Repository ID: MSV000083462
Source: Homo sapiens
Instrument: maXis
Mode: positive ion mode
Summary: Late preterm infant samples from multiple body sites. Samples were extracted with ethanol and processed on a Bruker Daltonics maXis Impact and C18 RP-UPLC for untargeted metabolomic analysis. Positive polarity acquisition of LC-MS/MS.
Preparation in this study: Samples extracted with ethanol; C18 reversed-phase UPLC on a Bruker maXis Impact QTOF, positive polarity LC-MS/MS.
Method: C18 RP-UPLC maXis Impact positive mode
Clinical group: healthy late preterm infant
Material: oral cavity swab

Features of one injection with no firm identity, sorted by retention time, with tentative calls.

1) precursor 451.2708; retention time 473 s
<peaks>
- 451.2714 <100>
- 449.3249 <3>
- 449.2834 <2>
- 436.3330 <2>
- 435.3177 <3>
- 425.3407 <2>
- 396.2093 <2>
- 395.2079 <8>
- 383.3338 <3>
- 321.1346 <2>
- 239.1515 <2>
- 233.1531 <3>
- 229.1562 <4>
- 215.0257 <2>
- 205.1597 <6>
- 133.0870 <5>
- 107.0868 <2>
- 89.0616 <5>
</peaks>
Losses from the precursor: C4H8 to 395.2079. No confident formula. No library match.

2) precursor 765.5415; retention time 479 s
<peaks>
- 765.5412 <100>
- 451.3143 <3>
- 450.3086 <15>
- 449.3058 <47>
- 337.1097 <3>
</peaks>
Tentative composition C42H79NaO8P+. This ion alone may not settle the call.

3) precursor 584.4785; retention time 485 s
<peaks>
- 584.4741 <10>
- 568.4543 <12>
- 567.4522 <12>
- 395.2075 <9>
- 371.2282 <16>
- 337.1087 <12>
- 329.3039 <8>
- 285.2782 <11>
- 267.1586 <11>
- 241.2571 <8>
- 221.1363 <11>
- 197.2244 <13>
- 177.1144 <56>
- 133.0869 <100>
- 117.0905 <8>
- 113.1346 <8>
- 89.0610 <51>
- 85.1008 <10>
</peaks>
Losses from the precursor: NH3 to 567.4522. Small ions: 117.0905 C6H13O2+, 85.1008 C6H13+. No confident formula. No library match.

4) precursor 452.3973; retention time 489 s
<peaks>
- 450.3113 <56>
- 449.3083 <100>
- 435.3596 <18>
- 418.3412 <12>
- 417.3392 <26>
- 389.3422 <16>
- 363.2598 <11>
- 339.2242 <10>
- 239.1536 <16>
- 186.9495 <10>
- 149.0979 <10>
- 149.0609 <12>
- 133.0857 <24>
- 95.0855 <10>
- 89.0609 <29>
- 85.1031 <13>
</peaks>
Small ions: 133.0857 C6H13O3+, 95.0855 C7H11+. No confident formula. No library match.

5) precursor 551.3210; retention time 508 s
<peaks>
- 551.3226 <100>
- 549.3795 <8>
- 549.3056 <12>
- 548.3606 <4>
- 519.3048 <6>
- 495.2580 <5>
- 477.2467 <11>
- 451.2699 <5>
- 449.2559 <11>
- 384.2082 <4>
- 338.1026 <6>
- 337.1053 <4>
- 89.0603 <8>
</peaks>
Reads as siloxane background ion. A better scan would help confirm this. (p = 0.93)

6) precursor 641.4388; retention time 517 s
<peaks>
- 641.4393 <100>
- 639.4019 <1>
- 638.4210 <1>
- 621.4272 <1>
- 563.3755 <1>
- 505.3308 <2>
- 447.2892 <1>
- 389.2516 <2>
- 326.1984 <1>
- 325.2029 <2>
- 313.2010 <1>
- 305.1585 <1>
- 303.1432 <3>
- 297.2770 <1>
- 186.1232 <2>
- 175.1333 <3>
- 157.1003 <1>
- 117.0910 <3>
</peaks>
Small ions: 157.1003 C12H13+, 117.0910 C6H13O2+. No confident formula. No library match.

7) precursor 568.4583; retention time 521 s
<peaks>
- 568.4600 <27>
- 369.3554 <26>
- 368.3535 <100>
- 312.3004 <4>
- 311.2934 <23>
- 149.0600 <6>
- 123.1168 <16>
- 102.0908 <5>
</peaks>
Tentative composition C33H62NO6+. A better scan would help confirm this.

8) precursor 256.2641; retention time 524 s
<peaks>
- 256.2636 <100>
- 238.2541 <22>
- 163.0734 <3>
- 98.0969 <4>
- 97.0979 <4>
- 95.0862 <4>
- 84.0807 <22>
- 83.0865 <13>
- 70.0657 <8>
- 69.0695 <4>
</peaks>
Losses from the precursor: H2O to 238.2541. Small ions: 98.0969 C6H12N+, 84.0807 C5H10N+, 70.0657 C4H8N+, 69.0695 C5H9+. No confident formula. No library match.
